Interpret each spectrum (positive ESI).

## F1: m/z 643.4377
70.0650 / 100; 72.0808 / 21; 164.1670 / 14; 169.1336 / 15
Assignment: Best ion formula, uncertain: C31H59N6O8+. Retention 1.2 min. CE 50.
Peaks:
  70.0650 C4H8N+
  72.0808 C4H10N+
  169.1336 C9H17N2O+

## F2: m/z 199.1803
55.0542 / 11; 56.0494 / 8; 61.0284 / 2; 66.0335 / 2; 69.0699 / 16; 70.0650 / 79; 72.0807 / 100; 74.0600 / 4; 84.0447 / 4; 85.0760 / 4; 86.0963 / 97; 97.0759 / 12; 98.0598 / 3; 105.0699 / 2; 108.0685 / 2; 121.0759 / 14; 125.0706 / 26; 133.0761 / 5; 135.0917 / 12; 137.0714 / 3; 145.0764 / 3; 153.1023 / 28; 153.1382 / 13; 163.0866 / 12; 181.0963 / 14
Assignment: Likely formula C11H22N2O ([M+H]+, ion C11H23N2O+). The spectrum may be mixed. Retention 1.2 min. CE 50.
Peaks:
  55.0542 C4H7+
  56.0494 C3H6N+
  69.0699 C5H9+
  70.0650 C4H8N+
  72.0807 C4H10N+
  74.0600 C3H8NO+
  85.0760 C4H9N2+
  86.0963 C5H12N+
  97.0759 C5H9N2+
  153.1382 C9H17N2+ (loss of C2H6O)

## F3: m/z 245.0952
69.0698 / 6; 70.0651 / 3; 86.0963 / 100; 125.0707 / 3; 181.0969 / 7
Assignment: Likely formula C10H16N2O3S ([M+H]+, ion C10H17N2O3S+). Likely class: Carboxylic acids and derivatives. The spectrum may be mixed. Retention 1.2 min. CE 50.
Peaks:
  69.0698 C5H9+
  86.0963 C5H12N+
  181.0969 C9H13N2O2+ (loss of CH4OS)
Ranked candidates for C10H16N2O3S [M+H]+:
  Cyclo(L-Pro-OMet), C[S+]([O-])CCC1NC(=O)C2CCCN2C1=O, p=0.15
  none of these, p=0.85

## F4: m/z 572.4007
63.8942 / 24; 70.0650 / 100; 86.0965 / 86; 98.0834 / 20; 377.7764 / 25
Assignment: Fragments with one fitting formula: 86.0965 C5H12N+, 70.0650 C4H8N+. Often a marker: 86.0965 (leucine or isoleucine immonium), 70.0650 (proline immonium); isomers are possible. Retention 1.2 min. CE 50.

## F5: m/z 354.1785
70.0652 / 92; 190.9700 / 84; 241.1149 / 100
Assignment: Composition C15H29KN3O4+; not identified further. Another ion of the same compound would help confirm this. Retention 1.2 min. CE 50.

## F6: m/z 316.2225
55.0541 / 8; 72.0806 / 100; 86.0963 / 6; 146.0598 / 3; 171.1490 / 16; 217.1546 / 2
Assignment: Likely CC(C)C(N)C(=O)NC(C(=O)NC(C(=O)O)C(C)C)C(C)C or a close isomer (C15H29N3O4, [M+H]+). Likely class: Polypeptides. Retention 1.2 min. CE 50.
Peaks:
  55.0541 C4H7+
  72.0806 C4H10N+
  86.0963 C5H12N+
  171.1490 C9H19N2O+
Ranked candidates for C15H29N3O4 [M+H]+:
  CC(C)C(N)C(=O)NC(C(=O)NC(C(=O)O)C(C)C)C(C)C, p=0.77
  none of these, p=0.23

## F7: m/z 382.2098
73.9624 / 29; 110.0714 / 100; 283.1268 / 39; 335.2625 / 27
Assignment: Tentatively Leu-Ile-Val, CCC(C)C(NC(=O)C(N)CC(C)C)C(=O)NC(C(=O)O)C(C)C or a related isomer (C17H33N3O4, [M+K]+). Another ion of the same compound would help confirm this. Retention 1.2 min. CE 50.
Peaks:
  110.0714 C5H8N3+

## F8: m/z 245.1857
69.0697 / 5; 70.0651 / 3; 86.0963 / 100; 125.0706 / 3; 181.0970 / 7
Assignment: Tentatively H-Leu-Ile-OH, CCC(C)C(NC(=O)C(N)CC(C)C)C(=O)O or a related isomer (C12H24N2O3, [M+H]+). Likely class: Carboxylic acids and derivatives. Retention 1.2 min. CE 50.
Peaks:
  69.0697 C5H9+
  86.0963 C5H12N+

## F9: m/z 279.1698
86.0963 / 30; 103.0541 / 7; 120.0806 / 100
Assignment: Tentatively H-Phe-Leu-OH, CC(C)CC(NC(=O)C(N)Cc1ccccc1)C(=O)O or a related isomer (C15H22N2O3, [M+H]+). Likely class: Carboxylic acids and derivatives. Retention 1.2 min. CE 50.
Peaks:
  86.0963 C5H12N+
  103.0541 C8H7+
  120.0806 C8H10N+

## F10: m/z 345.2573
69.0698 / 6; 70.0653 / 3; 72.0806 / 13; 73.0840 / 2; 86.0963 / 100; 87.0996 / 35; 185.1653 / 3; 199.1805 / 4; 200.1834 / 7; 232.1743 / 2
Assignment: Tentatively Leu-Ile-Val, CCC(C)C(NC(=O)C(N)CC(C)C)C(=O)NC(C(=O)O)C(C)C or a related isomer (C17H33N3O4, [M+H]+). What was isolated is the M+1 isotope of that ion. Retention 1.2 min. CE 50.

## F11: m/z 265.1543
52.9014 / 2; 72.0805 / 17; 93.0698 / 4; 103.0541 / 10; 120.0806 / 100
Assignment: Likely Phenylalanylvaline, CC(C)C(NC(=O)C(N)Cc1ccccc1)C(=O)O or a close isomer (C14H20N2O3, [M+H]+). Likely class: Carboxylic acids and derivatives. Retention 1.2 min. CE 50.
Peaks:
  72.0805 C4H10N+
  103.0541 C8H7+
  120.0806 C8H10N+
Ranked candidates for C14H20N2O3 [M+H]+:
  Phenylalanylvaline, CC(C)C(NC(=O)C(N)Cc1ccccc1)C(=O)O, p=0.79
  none of these, p=0.21

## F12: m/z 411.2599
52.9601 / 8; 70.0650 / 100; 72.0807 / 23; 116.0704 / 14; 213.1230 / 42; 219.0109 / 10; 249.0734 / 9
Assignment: Tentatively CC(C)C(N)C(=O)NC(C(=O)N1CCCC1C(=O)N1CCCC1C(=O)O)C(C)C or a related isomer (C20H34N4O5, [M+H]+). Likely class: Polypeptides. Retention 1.2 min. CE 50.
Peaks:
  70.0650 C4H8N+
  72.0807 C4H10N+
  116.0704 C5H10NO2+
  213.1230 C10H17N2O3+
Ranked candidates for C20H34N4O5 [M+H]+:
  CC(C)C(N)C(=O)NC(C(=O)N1CCCC1C(=O)N1CCCC1C(=O)O)C(C)C, p=0.42
  none of these, p=0.58

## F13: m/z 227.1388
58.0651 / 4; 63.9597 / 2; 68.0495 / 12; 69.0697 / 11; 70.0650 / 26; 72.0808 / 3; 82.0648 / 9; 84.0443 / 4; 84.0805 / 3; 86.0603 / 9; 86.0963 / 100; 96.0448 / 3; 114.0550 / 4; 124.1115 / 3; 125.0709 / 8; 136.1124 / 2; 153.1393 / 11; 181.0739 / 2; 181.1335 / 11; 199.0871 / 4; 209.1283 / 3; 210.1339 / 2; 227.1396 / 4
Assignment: Likely formula C11H18N2O3 ([M+H]+, ion C11H19N2O3+). The spectrum may be mixed. Retention 1.2 min. CE 50.
Peaks:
  68.0495 C4H6N+
  69.0697 C5H9+
  70.0650 C4H8N+
  82.0648 C5H8N+
  86.0603 C4H8NO+
  86.0963 C5H12N+
  114.0550 C5H8NO2+
  125.0709 C6H9N2O+
  153.1393 C9H17N2+ (loss of C2H2O3)
  181.1335 C10H17N2O+ (loss of CH2O2)
  227.1396 C11H19N2O3+ (precursor)
Ranked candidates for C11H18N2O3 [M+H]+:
  CCC(C)C1NC(=O)C2C(O)CCN2C1=O, p=0.08
  CCC(C)C1NC(=O)C2CCC(O)N2C1=O, p=0.05
  cyclo(2-Hydroxy-Pro-Leu), CC(C)CC1NC(=O)C2(O)CCCN2C1=O, p=0.04
  Staphyloamide A, CCC(C)C1NC(=O)C2(O)CCCN2C1=O, p=0.04
  CC(C)CC1NC(=O)C2C(O)CCN2C1=O, p=0.03
  none of these, p=0.76

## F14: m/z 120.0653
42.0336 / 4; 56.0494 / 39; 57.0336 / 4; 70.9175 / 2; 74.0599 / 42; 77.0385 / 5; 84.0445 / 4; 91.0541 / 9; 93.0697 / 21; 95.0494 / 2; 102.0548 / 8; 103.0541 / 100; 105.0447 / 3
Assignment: Composition C4H10NO3+; not identified further. Retention 1.2 min. CE 50.

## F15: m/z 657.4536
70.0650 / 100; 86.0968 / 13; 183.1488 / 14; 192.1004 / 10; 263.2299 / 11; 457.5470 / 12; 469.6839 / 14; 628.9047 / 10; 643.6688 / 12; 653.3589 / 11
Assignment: Fragments with one fitting formula: 86.0968 C5H12N+, 70.0650 C4H8N+. Often a marker: 70.0650 (proline immonium); isomers are possible. Retention 1.2 min. CE 50.

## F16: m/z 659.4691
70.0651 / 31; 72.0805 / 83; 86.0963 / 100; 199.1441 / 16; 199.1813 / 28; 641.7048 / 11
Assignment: Best ion formula, uncertain: C32H63N6O8+. Retention 1.1 min. CE 50.
Peaks:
  70.0651 C4H8N+
  72.0805 C4H10N+
  86.0963 C5H12N+
  199.1441 C10H19N2O2+
Ranked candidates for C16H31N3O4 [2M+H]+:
  Val-Leu-Val, CC(C)CC(NC(=O)C(N)C(C)C)C(=O)NC(C(=O)O)C(C)C, p=0.18
  Val-Val-Ile, CCC(C)C(NC(=O)C(NC(=O)C(N)C(C)C)C(C)C)C(=O)O, p=0.08
  Val-Ile-Val, CCC(C)C(NC(=O)C(N)C(C)C)C(=O)NC(C(=O)O)C(C)C, p=0.05
  Val-Val-Leu, CC(C)CC(NC(=O)C(NC(=O)C(N)C(C)C)C(C)C)C(=O)O, p=0.04
  none of these, p=0.65

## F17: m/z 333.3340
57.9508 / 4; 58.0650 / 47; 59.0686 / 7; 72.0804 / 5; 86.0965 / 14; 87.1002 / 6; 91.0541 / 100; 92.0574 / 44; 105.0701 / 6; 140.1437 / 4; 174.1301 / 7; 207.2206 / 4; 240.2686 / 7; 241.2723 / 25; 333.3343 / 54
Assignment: Likely Benzyl-dimethyl-tetradecylammonium, CCCCCCCCCCCCCC[N+](C)(C)Cc1ccccc1 or a close isomer (C23H42N, [M]+). Likely class: Benzene and substituted derivatives. What was isolated is the M+1 isotope of that ion. Retention 1.2 min. CE 50.

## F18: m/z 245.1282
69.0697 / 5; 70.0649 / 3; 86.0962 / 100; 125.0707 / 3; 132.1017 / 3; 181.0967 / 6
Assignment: Tentatively cyclo(L-Phe-D-Pro), O=C1NC(Cc2ccccc2)C(=O)N2CCCC12 or a related isomer (C14H16N2O2, [M+H]+). The spectrum may be mixed. Retention 1.2 min. CE 50.
Peaks:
  69.0697 C5H9+
  86.0962 C5H12N+
  181.0967 C9H13N2O2+ (loss of C5H4)
Ranked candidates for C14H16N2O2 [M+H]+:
  cyclo(L-Phe-D-Pro), O=C1NC(Cc2ccccc2)C(=O)N2CCCC12, p=0.44
  none of these, p=0.56

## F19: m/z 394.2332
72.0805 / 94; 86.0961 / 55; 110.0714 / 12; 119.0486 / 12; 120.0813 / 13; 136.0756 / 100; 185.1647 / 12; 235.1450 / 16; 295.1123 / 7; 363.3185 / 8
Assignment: Tentatively Tyr-Val-Leu, CC(C)CC(NC(=O)C(NC(=O)C(N)Cc1ccc(O)cc1)C(C)C)C(=O)O or a related isomer (C20H31N3O5, [M+H]+). Retention 1.2 min. CE 50.
Peaks:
  72.0805 C4H10N+
  86.0961 C5H12N+
  110.0714 C5H8N3+
  119.0486 C8H7O+
  120.0813 C8H10N+
  136.0756 C8H10NO+
  185.1647 C10H21N2O+
Ranked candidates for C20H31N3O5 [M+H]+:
  Tyr-Val-Leu, CC(C)CC(NC(=O)C(NC(=O)C(N)Cc1ccc(O)cc1)C(C)C)C(=O)O, p=0.25
  Tyr-Val-Ile, CCC(C)C(NC(=O)C(NC(=O)C(N)Cc1ccc(O)cc1)C(C)C)C(=O)O, p=0.07
  none of these, p=0.68

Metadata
Organism: Escherichia coli
Instrument: Thermo Orbitrap Exploris 240
Run details: material: culture supernatant; time: 0 h; strain: clinical isolate; dose: 4x MIC
Title: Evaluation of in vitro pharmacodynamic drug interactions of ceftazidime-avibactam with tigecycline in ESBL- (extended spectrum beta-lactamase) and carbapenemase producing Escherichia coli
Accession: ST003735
